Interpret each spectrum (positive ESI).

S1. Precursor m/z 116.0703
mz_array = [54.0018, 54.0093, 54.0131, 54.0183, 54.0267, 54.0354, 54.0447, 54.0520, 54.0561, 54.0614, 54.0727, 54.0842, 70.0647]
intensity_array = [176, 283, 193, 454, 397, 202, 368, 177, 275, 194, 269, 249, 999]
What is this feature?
[M+H]+ of C5H9NO2; a weak lead is Proline, O=C(O)C1CCCN1 or something close to it. Much of the strong signal is not assigned to this ion. tR 5.1 min.

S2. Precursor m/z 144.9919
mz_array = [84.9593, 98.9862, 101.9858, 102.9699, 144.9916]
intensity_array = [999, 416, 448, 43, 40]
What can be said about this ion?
Likely inorganic or metal-containing ion. (p = 0.80). tR 0.8 min.

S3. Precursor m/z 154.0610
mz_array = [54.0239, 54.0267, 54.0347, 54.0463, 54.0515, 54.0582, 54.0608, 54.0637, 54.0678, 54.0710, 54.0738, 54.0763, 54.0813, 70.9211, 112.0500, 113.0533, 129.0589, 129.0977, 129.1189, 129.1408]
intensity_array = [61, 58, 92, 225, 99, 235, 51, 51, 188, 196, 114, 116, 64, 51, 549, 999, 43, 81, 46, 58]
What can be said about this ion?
C6H8N3O2+; most likely C6H7N3O2 as [M+H]+. No structure assigned. Much of the strong signal is not assigned to this ion. tR 2.1 min.

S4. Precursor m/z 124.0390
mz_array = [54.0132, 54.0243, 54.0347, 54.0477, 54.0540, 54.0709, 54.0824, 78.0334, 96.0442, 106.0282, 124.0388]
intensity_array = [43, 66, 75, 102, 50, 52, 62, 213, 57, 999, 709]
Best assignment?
C6H6NO2+; most likely C6H5NO2 as [M+H]+. No structure assigned. This scan alone may not settle the call. (p = 0.84). tR 4.1 min.
Fragment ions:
  m/z 54.0347 C3H4N+ loss of C3H2O2
  m/z 78.0334 C5H4N+ loss of CH2O2
  m/z 96.0442 C5H6NO+ loss of CO
  m/z 106.0282 C6H4NO+ loss of H2O
  m/z 124.0388 C6H6NO2+ precursor

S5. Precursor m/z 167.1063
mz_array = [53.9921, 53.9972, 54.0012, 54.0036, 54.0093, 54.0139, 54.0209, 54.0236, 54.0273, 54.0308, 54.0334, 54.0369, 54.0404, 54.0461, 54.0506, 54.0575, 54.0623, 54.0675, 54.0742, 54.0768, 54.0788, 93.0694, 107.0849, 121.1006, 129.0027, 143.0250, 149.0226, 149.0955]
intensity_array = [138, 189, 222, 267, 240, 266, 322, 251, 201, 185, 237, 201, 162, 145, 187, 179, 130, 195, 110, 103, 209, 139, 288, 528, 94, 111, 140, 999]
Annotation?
C10H15O2+; most likely C10H14O2 as [M+H]+. No structure assigned. Much of the strong signal is not assigned to this ion. tR 5.0 min.

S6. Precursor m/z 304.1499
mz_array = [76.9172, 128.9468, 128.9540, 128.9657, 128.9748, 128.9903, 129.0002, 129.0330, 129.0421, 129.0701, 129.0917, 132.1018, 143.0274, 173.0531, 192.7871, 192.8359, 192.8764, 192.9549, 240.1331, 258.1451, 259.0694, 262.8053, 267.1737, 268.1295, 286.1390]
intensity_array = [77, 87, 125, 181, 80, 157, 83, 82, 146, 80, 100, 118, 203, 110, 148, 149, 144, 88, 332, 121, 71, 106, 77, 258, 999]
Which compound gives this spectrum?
Best ion formula, uncertain: C12H22N3O6+. This scan alone may not settle the call. (p = 0.80). tR 3.5 min.
Fragment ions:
  m/z 129.0330 C9H5O+
  m/z 129.0701 C10H9+
  m/z 129.0917 C7H13O2+
  m/z 132.1018 C6H14NO2+
  m/z 240.1331 C11H18N3O3+ loss of CH2O2 + H2O
  m/z 258.1451 C11H20N3O4+ loss of CH2O2
  m/z 268.1295 C12H18N3O4+ loss of 2 H2O
  m/z 286.1390 C12H20N3O5+ loss of H2O

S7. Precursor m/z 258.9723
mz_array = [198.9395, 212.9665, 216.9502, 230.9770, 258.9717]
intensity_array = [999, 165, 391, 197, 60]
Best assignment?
Likely inorganic or metal-containing ion. (p = 0.80). tR 0.8 min.

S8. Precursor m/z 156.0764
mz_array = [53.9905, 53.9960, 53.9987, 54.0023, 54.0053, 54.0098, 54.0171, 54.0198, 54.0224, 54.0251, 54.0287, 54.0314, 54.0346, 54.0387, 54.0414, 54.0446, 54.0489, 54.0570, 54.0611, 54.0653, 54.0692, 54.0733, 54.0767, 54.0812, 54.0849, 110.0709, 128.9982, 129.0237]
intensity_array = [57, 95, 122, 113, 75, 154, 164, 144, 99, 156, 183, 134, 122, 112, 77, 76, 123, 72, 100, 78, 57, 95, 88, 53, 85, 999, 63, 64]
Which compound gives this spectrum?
[M+H]+ of C6H9N3O2; a weak lead is histidine, NC(Cc1c[nH]cn1)C(=O)O or something close to it. tR 1.1 min.

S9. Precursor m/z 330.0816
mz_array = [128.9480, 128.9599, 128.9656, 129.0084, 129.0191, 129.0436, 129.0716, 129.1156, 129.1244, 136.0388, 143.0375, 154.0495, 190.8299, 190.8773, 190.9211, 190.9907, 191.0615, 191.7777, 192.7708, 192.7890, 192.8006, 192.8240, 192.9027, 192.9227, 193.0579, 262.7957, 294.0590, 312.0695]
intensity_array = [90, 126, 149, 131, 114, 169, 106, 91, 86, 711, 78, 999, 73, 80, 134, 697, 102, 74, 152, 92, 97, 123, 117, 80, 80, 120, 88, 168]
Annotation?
Composition C13H16NO9+; not identified further. Much of the strong signal is not assigned to this ion. tR 3.7 min.

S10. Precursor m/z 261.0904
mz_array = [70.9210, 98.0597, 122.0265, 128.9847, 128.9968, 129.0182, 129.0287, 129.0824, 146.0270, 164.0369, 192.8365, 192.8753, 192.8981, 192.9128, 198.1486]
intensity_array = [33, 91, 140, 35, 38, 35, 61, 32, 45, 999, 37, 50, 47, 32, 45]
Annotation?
Ranked ion formulas (unconfirmed): C10H17N2O4S+ 0.11. tR 3.7 min.

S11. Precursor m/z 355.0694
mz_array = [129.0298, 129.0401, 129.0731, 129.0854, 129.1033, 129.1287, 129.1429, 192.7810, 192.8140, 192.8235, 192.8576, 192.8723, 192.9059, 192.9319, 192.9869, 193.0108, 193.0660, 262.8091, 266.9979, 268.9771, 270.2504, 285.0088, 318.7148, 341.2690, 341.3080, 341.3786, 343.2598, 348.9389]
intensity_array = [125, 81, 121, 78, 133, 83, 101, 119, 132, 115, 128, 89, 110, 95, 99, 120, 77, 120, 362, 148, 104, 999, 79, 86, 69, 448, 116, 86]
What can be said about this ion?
Likely siloxane background ion. This scan alone may not settle the call. (p = 0.93). tR 0.2 min.

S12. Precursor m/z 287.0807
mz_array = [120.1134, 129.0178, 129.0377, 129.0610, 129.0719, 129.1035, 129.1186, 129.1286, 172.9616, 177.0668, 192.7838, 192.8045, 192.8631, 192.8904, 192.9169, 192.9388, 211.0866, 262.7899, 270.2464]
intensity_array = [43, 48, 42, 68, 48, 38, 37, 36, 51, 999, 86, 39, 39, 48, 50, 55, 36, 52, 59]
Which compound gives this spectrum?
Best ion formula, uncertain: C9H21O6P2+. This scan alone may not settle the call. (p = 0.69). tR 3.1 min.
Ranked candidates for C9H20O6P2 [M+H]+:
  CCC1(COP(C)(=O)OC)COP(C)(=O)OC1 24%
  something else 76%
Fragment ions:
  m/z 177.0668 C7H14O3P+

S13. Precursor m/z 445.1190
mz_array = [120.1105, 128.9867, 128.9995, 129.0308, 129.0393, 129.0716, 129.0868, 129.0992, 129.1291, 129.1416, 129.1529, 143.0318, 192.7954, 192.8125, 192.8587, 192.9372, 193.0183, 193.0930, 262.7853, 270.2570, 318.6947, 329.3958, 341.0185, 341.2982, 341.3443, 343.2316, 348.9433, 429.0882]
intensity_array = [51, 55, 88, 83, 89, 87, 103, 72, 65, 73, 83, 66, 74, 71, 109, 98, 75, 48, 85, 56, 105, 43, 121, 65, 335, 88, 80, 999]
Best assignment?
Likely siloxane background ion. This scan alone may not settle the call. (p = 0.93). tR 3.0 min.

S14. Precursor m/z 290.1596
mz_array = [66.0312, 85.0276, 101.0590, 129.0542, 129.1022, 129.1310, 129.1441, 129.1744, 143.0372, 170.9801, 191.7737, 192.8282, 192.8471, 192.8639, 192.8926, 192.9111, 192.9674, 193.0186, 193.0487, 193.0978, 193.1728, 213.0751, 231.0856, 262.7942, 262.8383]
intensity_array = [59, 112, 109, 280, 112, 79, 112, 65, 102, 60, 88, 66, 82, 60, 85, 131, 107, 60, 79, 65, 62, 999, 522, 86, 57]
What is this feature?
Composition C13H24NO6+; not identified further. This scan alone may not settle the call. (p = 0.95). tR 2.2 min.
Fragment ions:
  m/z 85.0276 C4H5O2+
  m/z 101.0590 C5H9O2+
  m/z 129.0542 C6H9O3+
  m/z 213.0751 C10H13O5+ loss of C3H11NO
  m/z 231.0856 C10H15O6+ loss of C3H9N

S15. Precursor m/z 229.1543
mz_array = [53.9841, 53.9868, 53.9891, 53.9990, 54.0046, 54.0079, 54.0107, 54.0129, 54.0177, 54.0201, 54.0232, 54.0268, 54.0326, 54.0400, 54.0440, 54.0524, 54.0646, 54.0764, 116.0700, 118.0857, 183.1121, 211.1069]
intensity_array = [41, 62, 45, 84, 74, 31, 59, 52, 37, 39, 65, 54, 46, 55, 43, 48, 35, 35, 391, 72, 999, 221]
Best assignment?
Best ion formula, uncertain: C11H21N2O3+. (p = 0.65). tR 3.9 min.
Fragment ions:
  m/z 116.0700 C5H10NO2+
  m/z 118.0857 C5H12NO2+
  m/z 183.1121 C9H15N2O2+ loss of C2H6O

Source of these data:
Organism: Homo sapiens
Mass spectrometer: LTQ Orbitrap
Run details: method: positive ionization, DDA, LTQ Orbitrap; material: urine; treatment: blueberry (Vaccinium corymbosum) supplement; time: 0 min
Title: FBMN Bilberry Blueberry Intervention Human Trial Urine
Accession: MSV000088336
